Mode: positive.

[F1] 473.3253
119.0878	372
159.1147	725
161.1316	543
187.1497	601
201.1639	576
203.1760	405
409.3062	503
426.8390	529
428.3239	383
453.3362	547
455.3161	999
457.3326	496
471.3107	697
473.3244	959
The ion is C29H45O5+. RT = 337 s

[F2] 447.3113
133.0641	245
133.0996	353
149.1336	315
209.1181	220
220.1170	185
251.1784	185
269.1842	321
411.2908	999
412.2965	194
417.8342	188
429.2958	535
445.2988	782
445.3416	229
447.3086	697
The ion is C27H43O5+. A better scan would help confirm this. RT = 338 s

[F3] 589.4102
159.1167	49	C12H15+
175.1463	40
187.1470	46	C14H19+
421.3480	423
422.3497	159
423.3613	107	C30H47O+ (loss of C5H10O6)
439.3560	999	C30H47O2+ (loss of C5H10O5)
440.3607	228
457.3680	82	C30H49O3+ (loss of C5H8O4)
458.3671	42
571.4018	73
Best ion formula, uncertain: C35H57O7+. A better scan would help confirm this. Estimated probability 0.75. RT = 339 s

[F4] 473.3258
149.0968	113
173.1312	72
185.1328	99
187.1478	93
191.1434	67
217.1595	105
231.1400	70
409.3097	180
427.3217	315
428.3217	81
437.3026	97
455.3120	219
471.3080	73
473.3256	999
The ion is C29H45O5+. A better scan would help confirm this. RT = 341 s

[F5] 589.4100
133.0962	73
145.1006	62	C11H13+
175.1493	81
199.1481	118	C15H19+
201.1610	67
219.1712	82
245.1899	102	C17H25O+
409.3412	74
421.3463	574	C30H45O+ (loss of C5H12O6)
422.3514	188
423.3598	144	C30H47O+ (loss of C5H10O6)
439.3565	999	C30H47O2+ (loss of C5H10O5)
440.3579	435
457.3700	77
Likely formula C35H56O7 ([M+H]+, ion C35H57O7+). Estimated probability 0.73. RT = 341 s

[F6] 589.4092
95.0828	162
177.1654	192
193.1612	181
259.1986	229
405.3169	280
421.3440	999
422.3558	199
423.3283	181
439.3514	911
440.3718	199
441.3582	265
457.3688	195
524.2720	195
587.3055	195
The ion is C35H57O7+. A better scan would help confirm this. Some main peaks are unassigned, so the spectrum may be mixed. RT = 342 s

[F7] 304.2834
102.0537	44	C4H8NO2+
103.0563	26
118.0862	29	C5H12NO2+ (loss of C12H26O)
122.0802	160	C4H12NO3+ (loss of C13H26)
212.1141	15
256.2595	44
257.1068	16
257.2672	22
258.1508	15
287.7553	18
297.6943	17
298.3523	15
302.2722	90
304.2831	999	C17H38NO3+ precursor
Best ion formula, uncertain: C17H38NO3+. Estimated probability 0.58. RT = 345 s

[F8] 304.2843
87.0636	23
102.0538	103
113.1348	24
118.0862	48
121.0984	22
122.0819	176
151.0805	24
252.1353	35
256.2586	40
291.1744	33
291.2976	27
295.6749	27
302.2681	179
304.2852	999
Best ion formula, uncertain: C17H38NO3+. RT = 346 s

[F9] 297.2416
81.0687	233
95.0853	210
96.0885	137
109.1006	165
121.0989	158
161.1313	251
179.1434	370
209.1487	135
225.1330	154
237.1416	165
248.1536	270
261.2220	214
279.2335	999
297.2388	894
Low-mass fragments fit 109.1006 C8H13+, 95.0853 C7H11+. RT = 347 s

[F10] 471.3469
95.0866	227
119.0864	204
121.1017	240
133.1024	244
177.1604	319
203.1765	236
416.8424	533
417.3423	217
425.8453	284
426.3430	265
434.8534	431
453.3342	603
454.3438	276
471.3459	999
The ion is C30H47O4+. A better scan would help confirm this. RT = 347 s

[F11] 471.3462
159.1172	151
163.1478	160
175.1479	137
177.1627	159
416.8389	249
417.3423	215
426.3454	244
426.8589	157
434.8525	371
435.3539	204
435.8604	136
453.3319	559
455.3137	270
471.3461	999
The ion is C30H47O4+. RT = 349 s

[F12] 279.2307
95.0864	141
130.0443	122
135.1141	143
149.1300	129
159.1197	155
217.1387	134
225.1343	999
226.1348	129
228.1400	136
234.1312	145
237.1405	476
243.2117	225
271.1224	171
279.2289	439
Best ion formula, uncertain: C18H31O2+. Some main peaks are unassigned, so the spectrum may be mixed. RT = 349 s

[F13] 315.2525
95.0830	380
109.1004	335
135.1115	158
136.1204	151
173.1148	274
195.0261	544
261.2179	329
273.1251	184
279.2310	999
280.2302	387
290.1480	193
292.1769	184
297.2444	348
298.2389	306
The ion is C18H35O4+. Some main peaks are unassigned, so the spectrum may be mixed. RT = 349 s

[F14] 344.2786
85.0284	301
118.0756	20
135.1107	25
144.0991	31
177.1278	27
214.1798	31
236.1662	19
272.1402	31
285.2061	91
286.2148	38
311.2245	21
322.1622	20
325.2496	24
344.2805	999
Low-mass fragments fit 85.0284 C4H5O2+. Ranked ion formulas (unconfirmed): C19H38NO4+ (score 0.26, explains 29%). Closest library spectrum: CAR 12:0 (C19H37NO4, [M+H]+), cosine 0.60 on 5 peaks; too weak to name it. RT = 350 s

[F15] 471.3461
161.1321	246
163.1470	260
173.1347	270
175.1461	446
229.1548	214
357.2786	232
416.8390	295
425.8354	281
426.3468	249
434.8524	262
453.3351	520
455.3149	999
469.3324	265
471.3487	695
Mass differences fit H2O to 453.3351. Low-mass fragments fit 163.1470 C12H19+, 161.1321 C12H17+. RT = 350 s

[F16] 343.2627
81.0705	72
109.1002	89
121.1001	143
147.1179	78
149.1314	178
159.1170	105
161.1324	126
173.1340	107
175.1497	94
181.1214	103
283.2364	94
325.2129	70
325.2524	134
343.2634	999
The ion is C23H35O2+. RT = 352 s

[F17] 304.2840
122.0822	37
256.2621	334	C16H34NO+ (loss of CH4O2)
257.2652	39
265.1510	14
286.2804	20
304.2837	999	C17H38NO3+ precursor
Likely formula C17H37NO3 ([M+H]+, ion C17H38NO3+). A better scan would help confirm this. Estimated probability 0.74. RT = 354 s

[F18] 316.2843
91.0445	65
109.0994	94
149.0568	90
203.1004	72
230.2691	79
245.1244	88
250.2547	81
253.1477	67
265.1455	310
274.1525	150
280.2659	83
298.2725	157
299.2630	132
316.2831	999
Best ion formula, uncertain: C18H38NO3+. RT = 354 s

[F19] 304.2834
81.0359	11
86.0599	12	C4H8NO+
88.0746	28	C4H10NO+
118.0824	18
122.0789	40
256.2622	226	C16H34NO+ (loss of CH4O2)
257.2677	48
281.1239	15
286.2676	15
287.2043	38
287.2813	11
302.2133	13
302.2663	14
304.2836	999	C17H38NO3+ precursor
Best ion formula, uncertain: C17H38NO3+. Estimated probability 0.62. RT = 355 s

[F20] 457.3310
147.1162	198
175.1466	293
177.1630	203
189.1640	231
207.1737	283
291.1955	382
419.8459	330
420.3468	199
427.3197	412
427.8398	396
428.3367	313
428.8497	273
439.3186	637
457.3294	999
The ion is C29H45O4+. RT = 358 s

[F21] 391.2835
147.1149	156
215.1763	341
309.2554	376	C23H33+ (loss of CH6O4)
325.2537	418
326.2532	152
327.2678	264	C23H35O+ (loss of CH2O2 + H2O)
337.2468	166
353.2415	164
355.2635	435	C24H35O2+ (loss of 2 H2O)
371.2582	546
372.2629	201
373.2715	999	C24H37O3+ (loss of H2O)
389.2631	211
391.2821	323	C24H39O4+ precursor
The ion is C24H39O4+. A better scan would help confirm this. Estimated probability 0.98. RT = 360 s

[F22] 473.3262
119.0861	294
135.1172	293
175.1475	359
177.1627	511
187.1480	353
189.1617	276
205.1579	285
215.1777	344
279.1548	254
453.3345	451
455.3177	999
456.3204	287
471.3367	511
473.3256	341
The ion is C29H45O5+. RT = 360 s

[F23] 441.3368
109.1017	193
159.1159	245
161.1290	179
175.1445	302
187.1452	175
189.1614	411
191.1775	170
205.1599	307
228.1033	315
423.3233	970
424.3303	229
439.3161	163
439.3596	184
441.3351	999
Best ion formula, uncertain: C29H45O3+. RT = 361 s

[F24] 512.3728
133.1024	93
145.1001	146	C11H13+
147.1133	110
175.1461	183
177.1637	97	C13H21+
201.1602	140
205.1596	232
233.1883	141	C16H25O+
435.3172	131
453.3345	455	C30H45O3+ (loss of C2H5NO)
454.3363	118
471.3458	999	C30H47O4+ (loss of C2H3N)
472.3505	258
512.3681	131	C32H50NO4+ precursor
Best ion formula, uncertain: C32H50NO4+. This ion alone may not settle the call. Estimated probability 0.78. RT = 361 s

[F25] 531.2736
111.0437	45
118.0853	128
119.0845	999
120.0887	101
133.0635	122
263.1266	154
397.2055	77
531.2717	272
Low-mass fragments fit 119.0845 C9H11+, 118.0853 C5H12NO2+. RT = 367 s

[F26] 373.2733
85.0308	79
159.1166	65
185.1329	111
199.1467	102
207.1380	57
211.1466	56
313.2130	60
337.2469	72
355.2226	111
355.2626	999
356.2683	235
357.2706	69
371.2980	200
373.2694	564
Mass differences fit H2O to 355.2626. Ranked ion formulas (unconfirmed): C24H37O3+ (score 0.96, explains 44%). Assuming C24H37O3+: fragments: 355.2626 C24H35O2+, 211.1466 C16H19+, 207.1380 C13H19O2+, 199.1467 C15H19+, 159.1166 C12H15+. RT = 368 s

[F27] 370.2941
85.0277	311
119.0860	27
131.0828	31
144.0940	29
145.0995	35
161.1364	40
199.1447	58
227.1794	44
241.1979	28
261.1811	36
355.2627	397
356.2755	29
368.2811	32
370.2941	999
Best ion formula, uncertain: C21H40NO4+. RT = 369 s

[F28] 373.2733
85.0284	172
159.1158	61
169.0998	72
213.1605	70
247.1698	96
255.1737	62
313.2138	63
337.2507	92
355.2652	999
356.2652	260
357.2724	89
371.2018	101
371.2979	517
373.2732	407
Likely formula C24H36O3 ([M+H]+, ion C24H37O3+). RT = 370 s

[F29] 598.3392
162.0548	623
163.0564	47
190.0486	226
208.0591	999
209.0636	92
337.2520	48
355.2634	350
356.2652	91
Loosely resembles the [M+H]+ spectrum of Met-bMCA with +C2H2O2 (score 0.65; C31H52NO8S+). RT = 370 s

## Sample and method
Species: Mus musculus
Instrument: Bruker impact HD (Q-TOF)
Preparation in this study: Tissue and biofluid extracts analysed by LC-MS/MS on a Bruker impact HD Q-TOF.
Time: embryonic day 17.5
Treatment: saline (vehicle control)
Material: feces
Data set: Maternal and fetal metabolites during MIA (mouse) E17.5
